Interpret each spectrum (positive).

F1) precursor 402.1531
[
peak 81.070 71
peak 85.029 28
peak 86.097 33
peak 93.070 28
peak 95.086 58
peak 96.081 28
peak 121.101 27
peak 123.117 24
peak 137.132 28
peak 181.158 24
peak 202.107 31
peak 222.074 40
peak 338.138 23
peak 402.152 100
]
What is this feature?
Ion formula probably C19H25NNaO7+. This ion alone may not settle the call. RT 538 s.
Assigned peaks: 81.070 C6H9+; 85.029 C4H5O2+; 86.097 C5H12N+; 93.070 C7H9+; 95.086 C7H11+; 96.081 C6H10N+; 121.101 C9H13+; 123.117 C9H15+; 137.132 C10H17+; 181.158 C12H21O+; 202.107 C9H16NO4+; 222.074 C9H13NNaO4+; 402.152 precursor

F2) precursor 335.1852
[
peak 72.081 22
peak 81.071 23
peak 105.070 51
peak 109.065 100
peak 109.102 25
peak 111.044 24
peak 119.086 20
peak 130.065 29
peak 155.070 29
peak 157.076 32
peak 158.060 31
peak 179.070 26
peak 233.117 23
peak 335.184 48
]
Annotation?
Small ions: 157.076 C10H9N2+, 155.070 C8H11O3+, 130.065 C9H8N+, 119.086 C9H11+, 111.044 C6H7O2+, 109.102 C8H13+, 109.065 C7H9O+, 105.070 C8H9+, 81.071 C6H9+. No confident formula. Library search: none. RT 538 s.

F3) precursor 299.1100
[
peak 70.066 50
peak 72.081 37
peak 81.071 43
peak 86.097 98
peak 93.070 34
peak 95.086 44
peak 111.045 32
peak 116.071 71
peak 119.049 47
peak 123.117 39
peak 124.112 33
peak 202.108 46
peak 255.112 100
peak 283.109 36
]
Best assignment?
Small ions: 124.112 C8H14N+, 116.071 C5H10NO2+, 111.045 C6H7O2+, 95.086 C7H11+, 93.070 C7H9+, 86.097 C5H12N+, 81.071 C6H9+. No confident formula. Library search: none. RT 540 s.

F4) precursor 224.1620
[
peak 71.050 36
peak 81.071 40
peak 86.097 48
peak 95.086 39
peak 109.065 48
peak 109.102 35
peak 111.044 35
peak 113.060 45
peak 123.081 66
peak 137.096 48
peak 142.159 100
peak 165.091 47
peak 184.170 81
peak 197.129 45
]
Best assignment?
Small ions: 142.159 C9H20N+, 86.097 C5H12N+. No confident formula. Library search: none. RT 541 s.

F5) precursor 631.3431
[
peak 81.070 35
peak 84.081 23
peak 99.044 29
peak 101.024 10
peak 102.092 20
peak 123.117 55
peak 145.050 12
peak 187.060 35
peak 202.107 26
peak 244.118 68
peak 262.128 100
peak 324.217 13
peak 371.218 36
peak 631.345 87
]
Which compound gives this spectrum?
Small ions: 145.050 C6H9O4+, 123.117 C9H15+, 102.092 C5H12NO+, 101.024 C4H5O3+, 99.044 C5H7O2+, 84.081 C5H10N+, 81.070 C6H9+. Formula candidates: C30H51N2O12+ 0.39. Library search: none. RT 542 s.

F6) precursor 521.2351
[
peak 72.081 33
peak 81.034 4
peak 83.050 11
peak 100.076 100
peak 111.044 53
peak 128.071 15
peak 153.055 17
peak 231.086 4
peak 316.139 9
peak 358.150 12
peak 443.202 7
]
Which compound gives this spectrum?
Ion C22H37N2O12+, likely [M+H]+ of C22H36N2O12; structure open. Class: Carboxylic acids and derivatives. RT 542 s.
Assigned peaks: 72.081 C4H10N+; 81.034 C5H5O+; 83.050 C5H7O+; 100.076 C5H10NO+; 111.044 C6H7O2+; 128.071 C6H10NO2+; 153.055 C8H9O3+; 231.086 C10H15O6+; 316.139 C14H22NO7+; 358.150 C16H24NO8+

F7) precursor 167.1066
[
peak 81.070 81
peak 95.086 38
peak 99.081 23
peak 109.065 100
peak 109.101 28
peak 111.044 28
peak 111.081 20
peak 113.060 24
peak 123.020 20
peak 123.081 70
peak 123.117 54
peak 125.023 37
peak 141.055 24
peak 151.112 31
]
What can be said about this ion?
Precursor loses CO2 to 123.117, C4H8 to 111.044. Small ions: 151.112 C10H15O+, 123.117 C9H15+, 123.081 C8H11O+, 113.060 C6H9O2+, 111.081 C7H11O+, 111.044 C6H7O2+, 109.101 C8H13+, 109.065 C7H9O+, 99.081 C6H11O+, 95.086 C7H11+, 81.070 C6H9+. No confident formula. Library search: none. RT 543 s.

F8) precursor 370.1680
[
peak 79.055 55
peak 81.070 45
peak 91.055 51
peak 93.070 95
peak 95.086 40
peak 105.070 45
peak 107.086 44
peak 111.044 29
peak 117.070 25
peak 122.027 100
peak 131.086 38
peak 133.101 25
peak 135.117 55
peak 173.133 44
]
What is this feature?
Ion formula probably C18H28NO5S+. RT 544 s.
Assigned peaks: 79.055 C6H7+; 81.070 C6H9+; 91.055 C7H7+; 93.070 C7H9+; 95.086 C7H11+; 105.070 C8H9+; 107.086 C8H11+; 111.044 C6H7O2+; 117.070 C9H9+; 122.027 C3H8NO2S+; 131.086 C10H11+; 133.101 C10H13+; 135.117 C10H15+; 173.133 C13H17+

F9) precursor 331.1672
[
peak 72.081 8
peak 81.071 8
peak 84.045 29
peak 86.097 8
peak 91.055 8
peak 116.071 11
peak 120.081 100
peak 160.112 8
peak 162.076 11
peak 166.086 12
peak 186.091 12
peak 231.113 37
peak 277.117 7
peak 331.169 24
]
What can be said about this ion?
Small ions: 120.081 C8H10N+, 116.071 C5H10NO2+, 91.055 C7H7+, 86.097 C5H12N+, 84.045 C4H6NO+, 81.071 C6H9+. No confident formula. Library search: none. RT 544 s.

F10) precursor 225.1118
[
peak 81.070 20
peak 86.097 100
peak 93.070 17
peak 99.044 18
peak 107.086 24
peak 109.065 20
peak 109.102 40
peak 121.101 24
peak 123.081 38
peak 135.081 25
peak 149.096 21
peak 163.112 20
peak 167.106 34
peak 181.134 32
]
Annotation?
Precursor loses C5H8O4 to 93.070. Small ions: 163.112 C11H15O+, 149.096 C10H13O+, 135.081 C9H11O+, 123.081 C8H11O+, 121.101 C9H13+, 109.102 C8H13+, 109.065 C7H9O+, 107.086 C8H11+, 99.044 C5H7O2+, 93.070 C7H9+, 86.097 C5H12N+, 81.070 C6H9+. No confident formula. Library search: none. RT 545 s.

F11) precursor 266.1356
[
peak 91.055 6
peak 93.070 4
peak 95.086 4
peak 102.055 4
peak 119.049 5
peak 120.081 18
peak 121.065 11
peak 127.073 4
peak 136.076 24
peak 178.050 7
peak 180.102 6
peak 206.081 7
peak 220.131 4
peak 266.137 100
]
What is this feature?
Ion C12H21NNaO4+, likely [M+Na]+ of C12H21NO4; structure open. Class: Carboxylic acids and derivatives. A better scan would help confirm this. RT 546 s.
Assigned peaks: 91.055 C7H7+; 93.070 C7H9+; 95.086 C7H11+; 102.055 C4H8NO2+; 119.049 C8H7O+; 120.081 C8H10N+; 121.065 C8H9O+; 127.073 C5H12NaO2+; 136.076 C8H10NO+; 180.102 C10H14NO2+ (loss of C2H7NaO2); 220.131 C11H19NNaO2+ (loss of CH2O2); 266.137 precursor

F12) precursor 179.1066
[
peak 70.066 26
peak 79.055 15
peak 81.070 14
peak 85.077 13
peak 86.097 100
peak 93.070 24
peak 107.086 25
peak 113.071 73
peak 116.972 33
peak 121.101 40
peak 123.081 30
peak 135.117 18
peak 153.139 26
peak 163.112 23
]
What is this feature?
Precursor loses CO2 to 135.117. Small ions: 163.112 C11H15O+, 135.117 C10H15+, 123.081 C8H11O+, 121.101 C9H13+, 113.071 C5H9N2O+, 107.086 C8H11+, 93.070 C7H9+, 86.097 C5H12N+, 85.077 C4H9N2+, 81.070 C6H9+, 79.055 C6H7+. No confident formula. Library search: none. RT 547 s.

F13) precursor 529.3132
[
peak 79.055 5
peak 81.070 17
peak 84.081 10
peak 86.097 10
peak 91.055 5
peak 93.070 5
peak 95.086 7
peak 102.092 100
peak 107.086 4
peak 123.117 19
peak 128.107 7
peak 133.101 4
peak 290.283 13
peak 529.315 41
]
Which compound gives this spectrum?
Small ions: 128.107 C7H14NO+, 123.117 C9H15+, 102.092 C5H12NO+, 95.086 C7H11+, 93.070 C7H9+, 86.097 C5H12N+, 84.081 C5H10N+, 81.070 C6H9+, 79.055 C6H7+. No confident formula. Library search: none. RT 547 s.

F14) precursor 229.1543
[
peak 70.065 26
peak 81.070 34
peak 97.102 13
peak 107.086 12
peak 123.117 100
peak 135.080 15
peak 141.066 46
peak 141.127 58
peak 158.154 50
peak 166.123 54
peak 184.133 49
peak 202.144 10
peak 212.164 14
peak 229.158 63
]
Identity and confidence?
Precursor loses HCN to 202.144, CH3NO to 184.133. Formula candidates: C11H21N2O3+ 0.56. The first would be C11H20N2O3 as [M+H]+. Under C11H21N2O3+: fragment formulas: 202.144 C10H20NO3+, 184.133 C10H18NO2+, 166.123 C10H16NO+, 158.154 C9H20NO+, 141.127 C9H17O+, 141.066 C6H9N2O2+, 135.080 C9H11O+, 123.117 C9H15+, 107.086 C8H11+, 97.102 C7H13+, 81.070 C6H9+, 70.065 C4H8N+. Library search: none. RT 548 s.

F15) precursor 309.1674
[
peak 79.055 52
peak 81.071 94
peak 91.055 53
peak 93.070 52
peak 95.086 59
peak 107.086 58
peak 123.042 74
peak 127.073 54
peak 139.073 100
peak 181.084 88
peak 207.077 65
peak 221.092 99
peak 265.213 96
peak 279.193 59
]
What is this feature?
Small ions: 107.086 C8H11+, 95.086 C7H11+, 93.070 C7H9+, 91.055 C7H7+, 81.071 C6H9+, 79.055 C6H7+. No confident formula. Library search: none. RT 549 s.

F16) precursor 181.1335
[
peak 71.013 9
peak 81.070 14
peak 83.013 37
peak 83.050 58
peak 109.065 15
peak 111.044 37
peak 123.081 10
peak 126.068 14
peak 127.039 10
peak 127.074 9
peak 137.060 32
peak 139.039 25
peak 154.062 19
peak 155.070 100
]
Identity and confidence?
Ion formula probably C10H17N2O+. Much of the strong signal is not assigned to this ion. RT 551 s.

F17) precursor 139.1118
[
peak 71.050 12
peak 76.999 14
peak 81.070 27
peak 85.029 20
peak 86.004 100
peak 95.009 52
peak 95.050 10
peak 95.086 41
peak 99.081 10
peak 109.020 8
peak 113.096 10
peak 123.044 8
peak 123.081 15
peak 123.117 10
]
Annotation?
Ion formula C9H15O+; adduct and structure open. Much of the strong signal is not assigned to this ion. RT 551 s.

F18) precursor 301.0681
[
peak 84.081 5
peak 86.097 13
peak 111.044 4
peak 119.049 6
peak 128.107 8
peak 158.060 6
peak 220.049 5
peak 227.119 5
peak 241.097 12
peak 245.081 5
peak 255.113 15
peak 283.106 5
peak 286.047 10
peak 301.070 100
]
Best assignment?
Small ions: 111.044 C6H7O2+, 86.097 C5H12N+, 84.081 C5H10N+. No confident formula. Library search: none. RT 552 s.

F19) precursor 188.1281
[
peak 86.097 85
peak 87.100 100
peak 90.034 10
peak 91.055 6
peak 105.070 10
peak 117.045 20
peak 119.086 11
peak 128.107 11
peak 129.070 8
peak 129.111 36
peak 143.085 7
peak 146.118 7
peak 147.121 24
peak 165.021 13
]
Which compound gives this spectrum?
Ion C9H18NO3+, likely [M+H]+ of C9H17NO3; structure open. Much of the strong signal is not assigned to this ion. RT 552 s.

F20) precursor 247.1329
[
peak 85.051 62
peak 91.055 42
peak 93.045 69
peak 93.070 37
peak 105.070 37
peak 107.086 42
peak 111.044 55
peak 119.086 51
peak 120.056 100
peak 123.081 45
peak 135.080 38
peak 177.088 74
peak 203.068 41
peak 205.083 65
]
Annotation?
Small ions: 135.080 C9H11O+, 123.081 C8H11O+, 119.086 C9H11+, 111.044 C6H7O2+, 107.086 C8H11+, 105.070 C8H9+, 93.070 C7H9+, 91.055 C7H7+. No confident formula. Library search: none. RT 553 s.

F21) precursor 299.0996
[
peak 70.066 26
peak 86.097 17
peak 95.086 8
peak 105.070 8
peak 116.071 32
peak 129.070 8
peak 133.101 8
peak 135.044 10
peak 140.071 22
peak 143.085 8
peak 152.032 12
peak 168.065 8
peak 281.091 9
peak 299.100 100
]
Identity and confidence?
Small ions: 140.071 C7H10NO2+, 133.101 C10H13+, 129.070 C10H9+, 116.071 C5H10NO2+, 105.070 C8H9+, 95.086 C7H11+, 86.097 C5H12N+. No confident formula. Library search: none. RT 555 s.

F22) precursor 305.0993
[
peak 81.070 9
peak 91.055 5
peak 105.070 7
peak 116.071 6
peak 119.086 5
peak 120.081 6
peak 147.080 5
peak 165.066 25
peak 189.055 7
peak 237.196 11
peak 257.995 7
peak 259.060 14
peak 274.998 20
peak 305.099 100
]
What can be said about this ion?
Small ions: 147.080 C10H11O+, 120.081 C8H10N+, 119.086 C9H11+, 116.071 C5H10NO2+, 105.070 C8H9+, 91.055 C7H7+, 81.070 C6H9+. No confident formula. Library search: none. RT 555 s.

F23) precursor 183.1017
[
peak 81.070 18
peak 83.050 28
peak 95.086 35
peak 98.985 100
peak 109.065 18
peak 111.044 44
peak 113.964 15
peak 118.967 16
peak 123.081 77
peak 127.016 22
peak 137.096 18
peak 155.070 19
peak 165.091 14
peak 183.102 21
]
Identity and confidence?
Ion formula C10H15O3+; adduct and structure open. RT 556 s.
Assigned peaks: 81.070 C6H9+; 83.050 C5H7O+; 95.086 C7H11+ (loss of C3H4O3); 109.065 C7H9O+ (loss of C3H6O2); 111.044 C6H7O2+ (loss of C4H8O); 123.081 C8H11O+ (loss of C2H4O2); 137.096 C9H13O+ (loss of CH2O2); 155.070 C8H11O3+ (loss of C2H4); 165.091 C10H13O2+ (loss of H2O); 183.102 precursor

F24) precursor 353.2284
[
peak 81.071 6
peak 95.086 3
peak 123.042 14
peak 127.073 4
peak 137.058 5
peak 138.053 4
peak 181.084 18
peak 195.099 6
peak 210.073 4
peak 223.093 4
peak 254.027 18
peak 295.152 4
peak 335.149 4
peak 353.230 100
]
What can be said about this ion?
Small ions: 95.086 C7H11+, 81.071 C6H9+. No confident formula. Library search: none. RT 556 s.

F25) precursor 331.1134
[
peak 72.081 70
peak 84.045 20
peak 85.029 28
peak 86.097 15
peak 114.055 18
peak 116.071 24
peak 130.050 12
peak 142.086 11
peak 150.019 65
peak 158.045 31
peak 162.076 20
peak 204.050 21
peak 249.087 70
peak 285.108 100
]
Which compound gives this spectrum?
Ion C13H19N2O8+, likely [M+H]+ of C13H18N2O8; structure open. Class: Carboxylic acids and derivatives. RT 557 s.
Assigned peaks: 72.081 C4H10N+; 84.045 C4H6NO+; 85.029 C4H5O2+; 86.097 C5H12N+; 114.055 C5H8NO2+; 116.071 C5H10NO2+; 130.050 C5H8NO3+; 142.086 C7H12NO2+; 150.019 C7H4NO3+; 158.045 C6H8NO4+; 162.076 C6H12NO4+; 204.050 C7H10NO6+; 249.087 C12H13N2O4+ (loss of CH6O4); 285.108 C12H17N2O6+ (loss of CH2O2)

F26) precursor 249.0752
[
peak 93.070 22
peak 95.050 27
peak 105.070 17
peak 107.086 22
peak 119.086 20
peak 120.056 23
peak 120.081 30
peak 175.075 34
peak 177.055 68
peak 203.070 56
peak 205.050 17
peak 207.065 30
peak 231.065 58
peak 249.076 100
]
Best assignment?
Precursor loses H2O to 231.065, C2H2O to 207.065, CH2O2 to 203.070, C2H2O3 to 175.075. Small ions: 120.056 C6H6N3+, 119.086 C9H11+, 107.086 C8H11+, 105.070 C8H9+, 95.050 C6H7O+, 93.070 C7H9+. No confident formula. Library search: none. RT 557 s.

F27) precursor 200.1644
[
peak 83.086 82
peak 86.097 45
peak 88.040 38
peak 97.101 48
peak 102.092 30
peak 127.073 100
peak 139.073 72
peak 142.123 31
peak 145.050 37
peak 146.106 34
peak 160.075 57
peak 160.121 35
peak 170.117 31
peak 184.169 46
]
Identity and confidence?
Ion formula probably C11H22NO2+. Much of the strong signal is not assigned to this ion. RT 558 s.

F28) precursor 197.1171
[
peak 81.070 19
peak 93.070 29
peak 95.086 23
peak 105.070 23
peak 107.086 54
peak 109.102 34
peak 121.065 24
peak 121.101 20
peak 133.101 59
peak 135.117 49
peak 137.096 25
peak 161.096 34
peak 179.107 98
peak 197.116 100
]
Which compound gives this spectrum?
Precursor loses H2O to 179.107, 2 H2O to 161.096, C2H4O2 to 137.096, CH2O2 + H2O to 133.101. Small ions: 137.096 C9H13O+, 135.117 C10H15+, 133.101 C10H13+, 121.101 C9H13+, 121.065 C8H9O+, 109.102 C8H13+, 107.086 C8H11+, 105.070 C8H9+, 95.086 C7H11+, 93.070 C7H9+, 81.070 C6H9+. No confident formula. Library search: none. RT 559 s.

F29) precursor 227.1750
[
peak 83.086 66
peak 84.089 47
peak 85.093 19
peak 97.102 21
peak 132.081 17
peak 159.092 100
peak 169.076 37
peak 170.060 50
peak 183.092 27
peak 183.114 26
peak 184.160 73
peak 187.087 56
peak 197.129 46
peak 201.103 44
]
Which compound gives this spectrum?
Ion formula C12H23N2O2+; adduct and structure open. A better scan would help confirm this. Much of the strong signal is not assigned to this ion. RT 560 s.

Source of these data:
The study covers: Fungi, Bacteria, Eukaryota
Preparation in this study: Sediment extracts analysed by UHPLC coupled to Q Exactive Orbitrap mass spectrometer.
Study design: Ocean sediments from the Arctic and the Gulf of Maine were profiled by untargeted metabolomics. The runs are single environmental samples with no treatment groups.
Method: UHPLC Q Exactive Orbitrap
Material: ocean sediment
Data set: Ocean Sediments
